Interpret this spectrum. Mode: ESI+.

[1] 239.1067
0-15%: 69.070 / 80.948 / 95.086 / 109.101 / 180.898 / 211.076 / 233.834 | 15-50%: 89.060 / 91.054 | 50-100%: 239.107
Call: Likely formula C16H14O2 ([M+H]+, ion C16H15O2+). Confidence 0.71. It comes off at 4.6 min.
Annotated peaks: 239.107 C16H15O2+ precursor; 211.076 C14H11O2+ (C2H4 lost); 91.054 C7H7+; 69.070 C5H9+

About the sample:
Source given for the study: environmental samples
Acquired on: Q Exactive
Preparation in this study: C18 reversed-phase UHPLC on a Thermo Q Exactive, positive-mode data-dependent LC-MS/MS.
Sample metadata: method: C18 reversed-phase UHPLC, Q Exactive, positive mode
Title: EMP 500 Metabolomics
MassIVE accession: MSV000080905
